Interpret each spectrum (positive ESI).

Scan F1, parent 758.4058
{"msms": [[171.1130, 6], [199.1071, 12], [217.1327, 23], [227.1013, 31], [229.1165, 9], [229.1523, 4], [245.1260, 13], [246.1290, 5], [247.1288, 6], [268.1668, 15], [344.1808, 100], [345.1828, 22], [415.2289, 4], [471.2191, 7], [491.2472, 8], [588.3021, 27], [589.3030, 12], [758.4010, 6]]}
Likely formula C37H55N7O10 ([M+H]+, ion C37H56N7O10+). Estimated probability 0.87. Retention 4.6 min.
Ranked candidates for C37H55N7O10 [M+H]+: CC(NC(=O)C(N)C(C)C)C(=O)N1CCCC1C(=O)NC(Cc1ccccc1)C(=O)N1CCCC1C(=O)NC(CCC(=O)O)C(=O)NC(C(=O)O)C(C)C (in silico): 22%; not listed: 78%

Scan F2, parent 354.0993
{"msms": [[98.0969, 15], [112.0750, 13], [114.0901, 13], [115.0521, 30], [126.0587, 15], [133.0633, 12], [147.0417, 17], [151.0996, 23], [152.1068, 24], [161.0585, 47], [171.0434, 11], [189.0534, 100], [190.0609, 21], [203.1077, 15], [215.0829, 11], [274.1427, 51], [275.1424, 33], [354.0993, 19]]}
Likely formula C16H19NO6S ([M+H]+, ion C16H20NO6S+). This scan alone may not settle the call. Estimated probability 0.90. Retention 5.3 min.
Ranked candidates for C16H19NO6S [M+H]+: O=C(C=CC=Cc1ccc(O)c(OS(=O)(=O)O)c1)N1CCCCC1 (in silico): 8%; O=C(C=CC=Cc1ccc(OS(=O)(=O)O)c(O)c1)N1CCCCC1 (in silico): 6%; not listed: 86%

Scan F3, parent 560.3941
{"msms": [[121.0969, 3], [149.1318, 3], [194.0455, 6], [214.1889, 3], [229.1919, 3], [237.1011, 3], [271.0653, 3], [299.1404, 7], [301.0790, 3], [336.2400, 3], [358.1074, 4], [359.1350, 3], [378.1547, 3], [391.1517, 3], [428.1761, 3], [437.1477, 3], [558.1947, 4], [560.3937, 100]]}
Tentative composition C33H54NO6+. Another ion of the same compound would help confirm this. Retention 5.3 min.

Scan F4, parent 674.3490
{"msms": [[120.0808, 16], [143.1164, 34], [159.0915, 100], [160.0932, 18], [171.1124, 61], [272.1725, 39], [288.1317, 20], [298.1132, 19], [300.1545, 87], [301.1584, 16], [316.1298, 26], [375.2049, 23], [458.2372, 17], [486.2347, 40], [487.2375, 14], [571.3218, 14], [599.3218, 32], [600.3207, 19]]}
Tentative composition C32H48N7O9+. Estimated probability 0.54. Retention 4.7 min.

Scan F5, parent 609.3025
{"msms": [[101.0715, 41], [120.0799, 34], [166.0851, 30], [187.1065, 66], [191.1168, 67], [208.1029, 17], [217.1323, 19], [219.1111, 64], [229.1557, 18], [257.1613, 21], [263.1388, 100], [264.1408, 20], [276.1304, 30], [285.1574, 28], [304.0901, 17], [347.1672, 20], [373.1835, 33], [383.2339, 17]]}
Fragments with one fitting formula: 120.0799 C8H10N+, 101.0715 C4H9N2O+. Retention 4.4 min.

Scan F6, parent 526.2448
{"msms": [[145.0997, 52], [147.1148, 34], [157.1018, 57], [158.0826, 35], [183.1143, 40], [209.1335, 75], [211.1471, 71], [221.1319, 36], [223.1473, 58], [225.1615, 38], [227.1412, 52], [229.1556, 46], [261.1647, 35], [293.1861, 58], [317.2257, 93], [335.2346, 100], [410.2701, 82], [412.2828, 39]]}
Tentative composition C26H40NO8S+. This scan alone may not settle the call. Estimated probability 0.76. Retention 5.4 min.
Ranked candidates for C26H41NO9S [M+H-H2O]+: Glycocholenate sulfate, CC(C=CC(=O)NCC(=O)O)C1CCC2C3C(O)CC4CC(OS(=O)(=O)O)CCC4(C)C3CC(O)C12C: 10%; not listed: 90%

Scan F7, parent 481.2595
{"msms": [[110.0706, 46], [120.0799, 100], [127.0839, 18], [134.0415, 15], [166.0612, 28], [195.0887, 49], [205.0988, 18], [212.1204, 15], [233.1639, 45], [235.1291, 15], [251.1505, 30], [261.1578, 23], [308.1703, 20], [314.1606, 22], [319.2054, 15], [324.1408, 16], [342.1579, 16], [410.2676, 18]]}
Losses from the precursor: C6H10O5 to 319.2054. Fragments with one fitting formula: 120.0799 C8H10N+. Retention 4.9 min.

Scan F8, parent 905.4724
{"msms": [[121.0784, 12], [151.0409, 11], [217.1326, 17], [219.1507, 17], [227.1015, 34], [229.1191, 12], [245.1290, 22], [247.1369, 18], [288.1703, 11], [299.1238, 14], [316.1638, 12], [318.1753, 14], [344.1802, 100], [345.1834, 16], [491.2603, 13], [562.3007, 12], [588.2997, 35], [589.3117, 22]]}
Peaks explained: 318.1753 C12H24N5O5+, 316.1638 C17H22N3O3+, 288.1703 C16H22N3O2+, 245.1290 C14H17N2O2+, 227.1015 C10H15N2O4+, 217.1326 C13H17N2O+. Tentative composition C46H65N8O11+. Likely class: Carboxylic acids and derivatives. Estimated probability 0.56. Retention 5.2 min.
Ranked candidates for C46H64N8O11 [M+H]+: CC(NC(=O)C(NC(=O)C(N)Cc1ccccc1)C(C)C)C(=O)N1CCCC1C(=O)NC(Cc1ccccc1)C(=O)N1CCCC1C(=O)NC(CCC(=O)O)C(=O)NC(C(=O)O)C(C)C: 21%; CC(NC(=O)C(N)C(C)C)C(=O)N1CCCC1C(=O)NC(Cc1ccccc1)C(=O)N1CCCC1C(=O)NC(CCC(=O)O)C(=O)NC(C(=O)NC(Cc1ccccc1)C(=O)O)C(C)C: 6%; not listed: 73%

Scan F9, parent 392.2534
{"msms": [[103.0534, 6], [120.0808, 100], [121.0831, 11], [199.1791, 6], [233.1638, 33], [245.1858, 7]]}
Tentatively Phe-Leu-Leu, CC(C)CC(NC(=O)C(CC(C)C)NC(=O)C(N)Cc1ccccc1)C(=O)O or a related isomer (C21H33N3O4, [M+H]+). Likely class: Polypeptides. Estimated probability 0.52. Retention 4.7 min.
Ranked candidates for C21H33N3O4 [M+H]+: Phe-Leu-Leu, CC(C)CC(NC(=O)C(CC(C)C)NC(=O)C(N)Cc1ccccc1)C(=O)O: 34%; Phe-Leu-Ile, CCC(C)C(NC(=O)C(CC(C)C)NC(=O)C(N)Cc1ccccc1)C(=O)O: 14%; Phe-Ile-Leu, CCC(C)C(NC(=O)C(N)Cc1ccccc1)C(=O)NC(CC(C)C)C(=O)O: 8%; Phe-Ile-Ile, CCC(C)C(NC(=O)C(NC(=O)C(N)Cc1ccccc1)C(C)CC)C(=O)O: 5%; not listed: 39%

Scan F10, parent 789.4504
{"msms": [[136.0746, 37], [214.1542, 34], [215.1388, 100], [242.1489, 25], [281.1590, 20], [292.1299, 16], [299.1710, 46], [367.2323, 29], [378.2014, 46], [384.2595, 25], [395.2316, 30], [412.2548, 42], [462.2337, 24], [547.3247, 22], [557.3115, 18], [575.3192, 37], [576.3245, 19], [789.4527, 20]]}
Assigned ions: 557.3115 C32H45O8+, 242.1489 C11H20N3O3+, 215.1388 C10H19N2O3+, 214.1542 C10H20N3O2+, 136.0746 C8H10NO+. Likely formula C38H60N8O10 ([M+H]+, ion C38H61N8O10+). Estimated probability 0.79. Retention 4.7 min.

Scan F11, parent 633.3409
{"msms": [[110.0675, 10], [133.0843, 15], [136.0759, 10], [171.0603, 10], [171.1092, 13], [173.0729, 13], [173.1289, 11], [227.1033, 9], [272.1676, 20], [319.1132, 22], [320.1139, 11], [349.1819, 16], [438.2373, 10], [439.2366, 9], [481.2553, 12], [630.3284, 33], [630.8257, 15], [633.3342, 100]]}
Fragments with one fitting formula: 136.0759 C8H10NO+. Retention 4.8 min.

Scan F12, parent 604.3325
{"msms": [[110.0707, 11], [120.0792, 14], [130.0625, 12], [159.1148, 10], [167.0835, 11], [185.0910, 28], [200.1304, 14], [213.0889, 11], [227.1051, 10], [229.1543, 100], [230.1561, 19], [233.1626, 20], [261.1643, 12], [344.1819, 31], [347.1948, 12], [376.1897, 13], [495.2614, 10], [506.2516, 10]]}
Fragments: 344.1819 C15H26N3O6+, 229.1543 C11H21N2O3+, 185.0910 C8H13N2O3+. Likely formula C30H45N5O8 ([M+H]+, ion C30H46N5O8+). Estimated probability 0.76. Retention 4.9 min.
Ranked candidates for C30H45N5O8 [M+H]+: CCC(C)C(NC(=O)C1CCCN1C(=O)C(CC(=O)O)NC(=O)C(NC(=O)C(N)Cc1ccccc1)C(C)CC)C(=O)O (in silico): 12%; not listed: 88%

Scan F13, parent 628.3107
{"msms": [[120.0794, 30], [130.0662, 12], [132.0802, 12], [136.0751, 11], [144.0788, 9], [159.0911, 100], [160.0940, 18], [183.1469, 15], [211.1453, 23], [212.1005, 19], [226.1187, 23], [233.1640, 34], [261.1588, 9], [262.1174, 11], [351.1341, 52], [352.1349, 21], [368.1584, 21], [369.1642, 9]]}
Main product ions: 351.1341 C20H19N2O4+, 159.0911 C10H11N2+. Tentative composition C35H42N5O6+. Likely class: Polypeptides. Estimated probability 0.80. Retention 5.2 min.

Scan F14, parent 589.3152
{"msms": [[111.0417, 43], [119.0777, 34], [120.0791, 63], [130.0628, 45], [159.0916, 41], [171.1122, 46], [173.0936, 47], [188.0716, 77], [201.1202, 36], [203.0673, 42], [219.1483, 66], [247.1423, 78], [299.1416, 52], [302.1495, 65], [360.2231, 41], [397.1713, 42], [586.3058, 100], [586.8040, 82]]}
No annotation. Retention 4.7 min.

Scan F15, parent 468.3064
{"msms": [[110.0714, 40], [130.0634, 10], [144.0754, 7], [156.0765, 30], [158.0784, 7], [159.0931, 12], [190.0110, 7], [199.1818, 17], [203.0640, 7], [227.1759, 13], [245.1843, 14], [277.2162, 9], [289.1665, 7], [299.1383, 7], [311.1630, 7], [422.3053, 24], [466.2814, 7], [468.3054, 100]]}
Likely formula C24H41N3O6 ([M+H]+, ion C24H42N3O6+). This scan alone may not settle the call. Estimated probability 0.72. Retention 5.2 min.

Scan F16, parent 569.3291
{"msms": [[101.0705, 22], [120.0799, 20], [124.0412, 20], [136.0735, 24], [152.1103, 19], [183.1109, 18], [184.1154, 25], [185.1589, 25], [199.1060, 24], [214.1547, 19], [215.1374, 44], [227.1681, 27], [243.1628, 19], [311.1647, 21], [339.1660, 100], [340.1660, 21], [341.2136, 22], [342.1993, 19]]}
Likely formula C26H44N6O8 ([M+H]+, ion C26H45N6O8+). This scan alone may not settle the call. Estimated probability 0.91. Retention 4.4 min.
Ranked candidates for C26H44N6O8 [M+H]+: CCC(C)C(NC(=O)C(CCC(N)=O)NC(=O)C(NC(=O)C1CCC(=O)N1)C(C)C)C(=O)NC(C(=O)O)C(C)C (in silico): 7%; CC(C)CC(NC(=O)C(CCC(N)=O)NC(=O)C(NC(=O)C1CCC(=O)N1)C(C)C)C(=O)NC(C(=O)O)C(C)C (in silico): 3%; not listed: 90%

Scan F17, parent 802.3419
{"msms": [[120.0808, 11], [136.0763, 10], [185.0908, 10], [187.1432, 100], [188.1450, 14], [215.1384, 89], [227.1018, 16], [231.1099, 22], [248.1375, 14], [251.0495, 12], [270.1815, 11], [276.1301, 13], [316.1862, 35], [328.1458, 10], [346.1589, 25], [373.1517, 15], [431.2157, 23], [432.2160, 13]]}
Fragments with one fitting formula: 136.0763 C8H10NO+, 120.0808 C8H10N+. Retention 4.4 min.

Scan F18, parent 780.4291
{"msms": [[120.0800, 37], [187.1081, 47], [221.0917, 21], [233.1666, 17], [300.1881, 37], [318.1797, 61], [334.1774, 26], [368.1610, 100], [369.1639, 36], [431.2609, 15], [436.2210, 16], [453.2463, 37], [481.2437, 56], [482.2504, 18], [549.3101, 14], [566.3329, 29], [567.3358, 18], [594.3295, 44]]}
Likely formula C40H57N7O9 ([M+H]+, ion C40H58N7O9+). Estimated probability 0.86. Retention 5.3 min.

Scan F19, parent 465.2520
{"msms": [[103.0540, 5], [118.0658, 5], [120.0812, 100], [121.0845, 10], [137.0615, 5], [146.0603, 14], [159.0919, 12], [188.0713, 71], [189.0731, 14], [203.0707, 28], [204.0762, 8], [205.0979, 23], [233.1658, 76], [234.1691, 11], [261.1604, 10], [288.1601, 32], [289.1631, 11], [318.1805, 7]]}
Peaks explained: 288.1601 C17H22NO3+, 233.1658 C14H21N2O+, 205.0979 C11H13N2O2+, 203.0707 C12H11O3+, 188.0713 C11H10NO2+, 120.0812 C8H10N+. Likely formula C26H32N4O4 ([M+H]+, ion C26H33N4O4+). Estimated probability 0.85. Retention 5.0 min.
Ranked candidates for C26H32N4O4 [M+H]+: CC(C)CC(NC(=O)C(N)Cc1ccccc1)C(=O)NC(Cc1c[nH]c2ccccc12)C(=O)O: 30%; CC(C)CC(N)C(=O)NC(Cc1ccccc1)C(=O)NC(Cc1c[nH]c2ccccc12)C(=O)O: 16%; CCC(C)C(NC(=O)C(N)Cc1ccccc1)C(=O)NC(Cc1c[nH]c2ccccc12)C(=O)O: 11%; not listed: 43%

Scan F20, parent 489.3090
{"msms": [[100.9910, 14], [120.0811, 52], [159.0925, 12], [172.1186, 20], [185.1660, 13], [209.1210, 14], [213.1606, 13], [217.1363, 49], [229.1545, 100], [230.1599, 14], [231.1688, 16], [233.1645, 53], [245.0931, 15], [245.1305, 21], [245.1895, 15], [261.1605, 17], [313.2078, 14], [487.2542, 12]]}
Tentative composition C26H41N4O5+. This scan alone may not settle the call. Estimated probability 0.75. Retention 5.0 min.

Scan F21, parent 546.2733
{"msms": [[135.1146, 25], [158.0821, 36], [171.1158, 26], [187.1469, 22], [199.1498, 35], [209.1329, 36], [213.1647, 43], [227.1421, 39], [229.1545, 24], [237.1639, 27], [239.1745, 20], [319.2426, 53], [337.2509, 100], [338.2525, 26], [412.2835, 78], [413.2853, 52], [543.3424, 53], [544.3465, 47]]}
Tentative composition C26H44NO9S+. Likely class: Steroids and steroid derivatives. Estimated probability 0.64. Retention 5.5 min.
Ranked candidates: CC(CCC(=O)NCC(=O)O)C1CCC2C3C(OS(=O)(=O)O)CC4CC(O)CCC4(C)C3CC(O)C12C as [M+H]+: 21%; CC(CCC(=O)NCC(=O)O)C1CCC2C3C(O)CC4CC(OS(=O)(=O)O)CCC4(C)C3CC(O)C12C as [M+H]+: 14%; Cholane glycine derivative, CC(CCC(=O)NCC(=O)O)C1CCC2C3C(O)CC4CC(O)CCC4(C)C3CC(OS(=O)(=O)O)C12C as [M+H]+: 4%; CC(=O)OC1CC2C(C(OS(=O)(=O)O)CC3CC(=O)CCC32C)C2CCC(C(C)CCC(=O)O)C12C as [M+NH4]+: 4%; not listed: 57%

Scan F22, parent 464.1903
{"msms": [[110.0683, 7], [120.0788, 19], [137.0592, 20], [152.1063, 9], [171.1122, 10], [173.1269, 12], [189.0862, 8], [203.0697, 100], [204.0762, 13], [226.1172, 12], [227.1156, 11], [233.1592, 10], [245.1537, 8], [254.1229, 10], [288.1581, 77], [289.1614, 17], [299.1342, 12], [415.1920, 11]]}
Likely formula C23H29NO9 ([M+H]+, ion C23H30NO9+). This scan alone may not settle the call. Estimated probability 0.91. Retention 5.1 min.
Ranked candidates for C23H29NO9 [M+H]+: COc1cc(C=CC=CC(=O)N2CCCCC2)ccc1OC1OC(C(=O)O)C(O)C(O)C1O (in silico): 19%; COc1ccc(C=CC=CC(=O)N2CCCCC2)cc1OC1OC(C(=O)O)C(O)C(O)C1O (in silico): 3%; not listed: 78%

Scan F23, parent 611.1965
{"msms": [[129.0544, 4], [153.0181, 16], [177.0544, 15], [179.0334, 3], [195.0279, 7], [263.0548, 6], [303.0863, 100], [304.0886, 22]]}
Tentatively Hesperidin, COc1ccc(C2CC(=O)c3c(O)cc(OC4OC(COC5OC(C)C(O)C(O)C5O)C(O)C(O)C4O)cc3O2)cc1O or a related isomer (C28H34O15, [M+H]+). Estimated probability 0.52. Retention 4.5 min.
Ranked candidates for C28H34O15 [M+H]+: Hesperidin, COc1ccc(C2CC(=O)c3c(O)cc(OC4OC(COC5OC(C)C(O)C(O)C5O)C(O)C(O)C4O)cc3O2)cc1O: 52%; Neohesperidin, COc1ccc(C2CC(=O)c3c(O)cc(OC4OC(CO)C(O)C(O)C4OC4OC(C)C(O)C(O)C4O)cc3O2)cc1O: 15%; not listed: 33%

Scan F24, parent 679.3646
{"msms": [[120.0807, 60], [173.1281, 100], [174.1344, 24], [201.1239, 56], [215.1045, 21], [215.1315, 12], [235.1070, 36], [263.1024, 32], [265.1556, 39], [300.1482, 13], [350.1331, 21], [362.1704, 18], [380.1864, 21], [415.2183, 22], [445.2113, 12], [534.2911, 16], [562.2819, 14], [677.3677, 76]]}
Fragments: 415.2183 C18H31N4O7+, 265.1556 C14H21N2O3+, 235.1070 C12H15N2O3+, 201.1239 C9H17N2O3+, 173.1281 C8H17N2O2+, 120.0807 C8H10N+. Tentative composition C32H51N6O10+. Estimated probability 0.79. Retention 4.9 min.

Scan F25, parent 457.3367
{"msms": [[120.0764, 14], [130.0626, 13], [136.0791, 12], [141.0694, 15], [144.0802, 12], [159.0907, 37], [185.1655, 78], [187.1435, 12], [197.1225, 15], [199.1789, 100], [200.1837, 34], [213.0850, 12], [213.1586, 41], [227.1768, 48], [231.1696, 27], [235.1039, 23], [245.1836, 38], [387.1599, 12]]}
Likely formula C23H44N4O5 ([M+H]+, ion C23H45N4O5+). This scan alone may not settle the call. Estimated probability 0.79. Retention 4.6 min.

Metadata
Listed for the study as a whole: Homo sapiens, Rattus norvegicus
MS platform: maXis
Preparation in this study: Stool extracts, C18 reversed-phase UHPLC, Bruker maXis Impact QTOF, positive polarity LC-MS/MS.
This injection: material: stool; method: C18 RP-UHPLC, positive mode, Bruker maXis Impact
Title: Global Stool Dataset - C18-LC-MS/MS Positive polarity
Tags: Stool
